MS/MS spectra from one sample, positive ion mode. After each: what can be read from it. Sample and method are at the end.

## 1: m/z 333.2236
55.0201: 23; 59.0524: 56; 69.0699: 70 = C5H9+; 113.0600: 117 = C6H9O2+;
117.0936: 45; 141.0907: 1000 = C8H13O2+; 199.1331: 59 = C11H19O3+; 257.1831: 101;
275.1302: 69; 277.0889: 105; 297.2206: 72; 315.1856: 74;
315.2276: 113; 315.2429: 66; 333.2232: 777
-> Ion formula probably C17H33O6+. Another ion of the same compound would help confirm this. Estimated probability 0.81. Retention 1114 s.

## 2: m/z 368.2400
86.0978: 67 = C5H12N+; 208.1191: 88 = C8H18NO5+; 242.1186: 42; 270.2621: 33;
270.2808: 46; 270.2883: 133; 304.2291: 47 = C19H30NO2+ (loss of CH2O2 + H2O); 315.1969: 36;
321.2383: 24; 322.1341: 24; 322.2373: 1000 = C19H32NO3+ (loss of CH2O2); 350.2321: 194 = C20H32NO4+ (loss of H2O);
368.2373: 139
-> Composition C20H34NO5+; not identified further. This scan alone may not settle the call. Estimated probability 0.91. Retention 1114 s.

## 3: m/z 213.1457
57.0759: 29; 95.0831: 69; 97.1029: 28; 109.0989: 59;
123.1114: 31; 135.1164: 77 = C10H15+ (loss of C2H6O3); 137.1006: 33; 139.0756: 212 = C8H11O2+ (loss of C4H10O);
139.1117: 89 = C9H15O+ (loss of C3H6O2); 144.0182: 34; 149.1339: 144 = C11H17+ (loss of CH2O2 + H2O); 151.1476: 163 = C11H19+ (loss of CH2O3);
153.0384: 53; 153.9690: 35; 155.1116: 47; 155.1494: 71;
167.1397: 177; 167.1533: 61; 169.0934: 37; 171.1207: 49;
195.0442: 53; 195.1382: 1000 = C12H19O2+ (loss of H2O)
-> C12H21O3+; most likely C12H20O3 as [M+H]+. No structure assigned. This scan alone may not settle the call. Estimated probability 0.88. Retention 1115 s.

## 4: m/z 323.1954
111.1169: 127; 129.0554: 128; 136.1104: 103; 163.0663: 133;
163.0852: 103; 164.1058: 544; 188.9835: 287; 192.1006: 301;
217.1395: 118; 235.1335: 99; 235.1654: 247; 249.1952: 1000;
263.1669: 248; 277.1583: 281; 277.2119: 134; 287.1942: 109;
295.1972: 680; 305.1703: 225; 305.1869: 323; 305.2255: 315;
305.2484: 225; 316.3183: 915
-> Precursor loses H2O to 305.1869, C2H2O3 to 249.1952. Low-mass fragments fit 111.1169 C8H15+. No confident formula. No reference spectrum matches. Retention 1115 s.

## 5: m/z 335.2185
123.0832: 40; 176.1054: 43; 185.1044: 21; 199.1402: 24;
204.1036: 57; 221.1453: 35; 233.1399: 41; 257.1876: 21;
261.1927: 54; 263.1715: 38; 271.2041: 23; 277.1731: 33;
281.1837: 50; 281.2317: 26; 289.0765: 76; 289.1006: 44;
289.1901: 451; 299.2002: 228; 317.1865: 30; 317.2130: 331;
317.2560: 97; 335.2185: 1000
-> Composition C20H31O4+; not identified further. This scan alone may not settle the call. Retention 1115 s.

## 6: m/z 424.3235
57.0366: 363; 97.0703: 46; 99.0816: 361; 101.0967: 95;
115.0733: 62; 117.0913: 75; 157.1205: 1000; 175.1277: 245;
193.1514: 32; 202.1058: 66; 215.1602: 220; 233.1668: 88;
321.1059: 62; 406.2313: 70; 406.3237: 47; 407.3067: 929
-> Composition C21H46NO7+; not identified further. This scan alone may not settle the call. Much of the strong signal is not assigned to this ion. Retention 1116 s.

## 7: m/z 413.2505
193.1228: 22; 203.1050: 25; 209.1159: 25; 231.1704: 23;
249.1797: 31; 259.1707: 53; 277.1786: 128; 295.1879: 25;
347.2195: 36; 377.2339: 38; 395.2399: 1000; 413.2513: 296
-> Precursor loses H2O to 395.2399. Tentative formulas, best first: C20H38NaO7+ (score 0.43, explains 96%). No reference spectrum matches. Retention 1121 s.

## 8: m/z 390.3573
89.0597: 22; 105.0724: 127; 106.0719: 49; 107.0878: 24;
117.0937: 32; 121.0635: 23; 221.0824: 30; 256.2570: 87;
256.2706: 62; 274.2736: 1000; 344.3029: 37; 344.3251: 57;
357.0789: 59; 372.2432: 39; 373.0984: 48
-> Tentative formulas, best first: C22H48NO4+ (score 0.18, explains 36%). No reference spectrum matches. Retention 1124 s.

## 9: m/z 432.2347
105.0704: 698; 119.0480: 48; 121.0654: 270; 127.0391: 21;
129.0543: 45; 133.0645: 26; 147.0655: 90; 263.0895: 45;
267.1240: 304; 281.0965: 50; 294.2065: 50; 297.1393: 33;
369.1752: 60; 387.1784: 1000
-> Precursor loses C2H7N to 387.1784. Tentative formulas, best first: C19H34N3O8+ (score 0.08, explains 94%). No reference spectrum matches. Retention 1128 s.

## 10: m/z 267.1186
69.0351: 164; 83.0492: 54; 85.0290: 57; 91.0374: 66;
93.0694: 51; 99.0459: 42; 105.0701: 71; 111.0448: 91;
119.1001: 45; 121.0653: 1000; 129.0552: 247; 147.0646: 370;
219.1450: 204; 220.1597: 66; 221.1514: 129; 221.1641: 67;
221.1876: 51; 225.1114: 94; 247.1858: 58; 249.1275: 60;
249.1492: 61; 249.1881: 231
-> Low-mass fragments fit 91.0374 C3H7O3+, 85.0290 C4H5O2+, 69.0351 C4H5O+. Tentative formulas, best first: C9H19N2O7+ (score 0.13, explains 57%). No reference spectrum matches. Retention 1129 s.

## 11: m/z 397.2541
149.0612: 44 = C9H9O2+; 219.1728: 53 = C15H23O+ (*Cc1cc(C(C)(C)C)c(O)c(C(C)(C)C)c1); 267.1201: 1000 = C14H19O5+; 285.1323: 414 = C14H21O6+;
323.1848: 289 = C18H27O5+ (loss of C4H10O); 341.2034: 37; 379.2465: 28; 397.2585: 22 = C22H37O6+ precursor
-> Likely CC(C)(C)c1cc(CCC(=O)OCC(CO)(CO)CO)cc(C(C)(C)C)c1O (C22H36O6, [M+H]+). Estimated probability 0.74. Retention 1136 s.
Candidates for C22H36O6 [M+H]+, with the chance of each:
  CC(C)(C)c1cc(CCC(=O)OCC(CO)(CO)CO)cc(C(C)(C)C)c1O: 74%
  not listed: 26%

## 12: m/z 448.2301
129.0540: 24; 133.0646: 540 = C9H9O+; 147.0641: 23; 151.0721: 31;
279.1211: 216 = C15H19O5+; 297.1322: 1000 = C15H21O6+; 343.0128: 25; 344.0186: 59;
402.2711: 21; 430.2271: 27
-> C24H34NO7+; most likely C24H30O7 as [M+NH4]+. No structure assigned. Estimated probability 0.88. Retention 1138 s.

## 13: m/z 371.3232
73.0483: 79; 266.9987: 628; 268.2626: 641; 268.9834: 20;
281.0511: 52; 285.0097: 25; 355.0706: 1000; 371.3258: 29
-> Reads as siloxane background ion. Estimated probability 0.95. Retention 1140 s.

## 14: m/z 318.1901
55.0211: 73; 113.0602: 1000 = C6H9O2+; 150.1273: 69 = C10H16N+; 163.0735: 188;
181.1222: 212 = C11H17O2+; 195.1053: 88; 209.1177: 51 = C12H17O3+; 227.1283: 32;
241.1318: 38; 241.1461: 191 = C13H21O4+ (loss of C2H7NO2); 244.2197: 22; 255.1247: 22;
269.1341: 380; 272.2767: 93; 300.1871: 61; 301.1528: 134
-> C15H28NO6+; most likely C15H24O6 as [M+NH4]+. No structure assigned. This scan alone may not settle the call. Estimated probability 0.90. Retention 1141 s.

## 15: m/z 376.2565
209.1273: 22 = C11H17N2O2+; 275.1741: 16 = C16H23N2O2+ (*c1cc(NC(=O)C(C)(C)C)cc(NC(=O)C(C)(C)C)c1); 292.2014: 24 = C16H26N3O2+ (*Nc1cc(NC(=O)C(C)(C)C)cc(NC(=O)C(C)(C)C)c1); 293.1861: 101 = C16H25N2O3+ (loss of C5H9N);
302.1860: 113 = C17H24N3O2+ (loss of C4H10O); 358.2483: 34 = C21H32N3O2+ (loss of H2O); 376.2571: 1000 = C21H34N3O3+ precursor
-> Likely CC(C)(C)C(=O)Nc1cc(NC(=O)C(C)(C)C)cc(NC(=O)C(C)(C)C)c1 (C21H33N3O3, [M+H]+). Likely class: Benzene and substituted derivatives. Estimated probability 0.76. Retention 1141 s.
Candidates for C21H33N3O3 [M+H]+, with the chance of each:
  CC(C)(C)C(=O)Nc1cc(NC(=O)C(C)(C)C)cc(NC(=O)C(C)(C)C)c1: 76%
  not listed: 24%

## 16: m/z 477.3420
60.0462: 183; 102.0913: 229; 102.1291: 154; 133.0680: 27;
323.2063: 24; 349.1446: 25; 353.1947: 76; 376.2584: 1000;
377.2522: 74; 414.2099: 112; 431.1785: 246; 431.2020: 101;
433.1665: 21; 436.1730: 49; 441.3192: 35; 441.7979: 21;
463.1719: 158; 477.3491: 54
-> Low-mass fragments fit 102.1291 C6H16N+, 60.0462 C2H6NO+. No confident formula. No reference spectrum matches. Retention 1145 s.

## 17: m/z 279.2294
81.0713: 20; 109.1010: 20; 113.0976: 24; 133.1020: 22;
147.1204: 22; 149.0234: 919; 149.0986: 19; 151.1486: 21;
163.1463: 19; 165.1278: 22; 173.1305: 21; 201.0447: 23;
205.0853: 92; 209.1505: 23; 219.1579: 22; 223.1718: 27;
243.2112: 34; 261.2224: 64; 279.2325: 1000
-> Ion formula probably C18H31O2+. This scan alone may not settle the call. Retention 1147 s.

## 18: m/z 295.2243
121.0998: 19; 127.0331: 28; 137.0678: 28; 149.1362: 38;
151.1057: 30; 165.0525: 63; 175.1061: 19; 179.1012: 42;
193.1202: 182; 211.1316: 18; 221.1160: 166; 221.1943: 25;
225.1104: 63; 239.1275: 210; 249.1873: 85 = C16H25O2+ (loss of C2H6O); 249.2154: 19;
259.2007: 64; 267.1974: 343 = C16H27O3+ (loss of C2H4); 277.1181: 18; 277.1821: 101;
277.2156: 480 = C18H29O2+ (loss of H2O); 295.2237: 1000 = C18H31O3+ precursor
-> C18H31O3+; most likely C18H30O3 as [M+H]+. No structure assigned. This scan alone may not settle the call. Estimated probability 0.81. Retention 1151 s.

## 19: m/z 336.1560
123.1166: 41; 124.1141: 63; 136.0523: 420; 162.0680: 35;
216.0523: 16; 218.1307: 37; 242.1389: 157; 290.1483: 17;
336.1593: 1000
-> Tentative formulas, best first: C16H22N3O5+ (score 0.59, explains 100%); C14H27NO6P+ (score 0.13, explains 94%). Top candidate: [M+H]+ of C16H21N3O5. Under C16H22N3O5+: fragment formulas: 242.1389 C12H20NO4+, 124.1141 C8H14N+, 123.1166 C9H15+. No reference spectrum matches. Retention 1151 s.

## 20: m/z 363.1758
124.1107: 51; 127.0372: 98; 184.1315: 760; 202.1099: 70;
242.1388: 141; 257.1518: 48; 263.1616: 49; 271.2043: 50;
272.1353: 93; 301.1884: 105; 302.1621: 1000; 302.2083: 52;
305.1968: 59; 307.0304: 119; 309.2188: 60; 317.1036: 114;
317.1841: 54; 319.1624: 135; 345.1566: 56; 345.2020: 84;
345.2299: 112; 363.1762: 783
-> Tentative formulas, best first: C15H27N2O8+ (score 0.39, explains 63%); C19H27N2O3S+ (score 0.09, explains 67%). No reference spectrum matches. Retention 1152 s.

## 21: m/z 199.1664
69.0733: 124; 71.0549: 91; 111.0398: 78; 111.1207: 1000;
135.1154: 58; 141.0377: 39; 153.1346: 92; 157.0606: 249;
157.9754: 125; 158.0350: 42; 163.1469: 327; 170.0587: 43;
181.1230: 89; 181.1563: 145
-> Precursor loses H2O to 181.1563, 2 H2O to 163.1469. No confident formula. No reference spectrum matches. Retention 1153 s.

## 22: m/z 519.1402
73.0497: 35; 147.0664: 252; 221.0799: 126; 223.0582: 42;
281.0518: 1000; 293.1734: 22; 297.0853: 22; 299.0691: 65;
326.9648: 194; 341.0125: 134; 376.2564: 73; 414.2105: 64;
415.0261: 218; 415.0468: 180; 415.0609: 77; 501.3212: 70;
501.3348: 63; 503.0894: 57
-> Reads as siloxane background ion. Estimated probability 0.95. Retention 1154 s.

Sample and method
Organism: Aspergillus sydowii
Mass spectrometer: TripleTOF 5600
Time: 4 days
Treatment: 1 M NaCl (optimal)
Method: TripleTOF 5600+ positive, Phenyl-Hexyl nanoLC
Strain: EXF-12860
Material: culture supernatant
Dataset: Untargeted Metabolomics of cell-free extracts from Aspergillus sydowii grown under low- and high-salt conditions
Tags: untargeted metabolomics, exometabolome, aspergillus
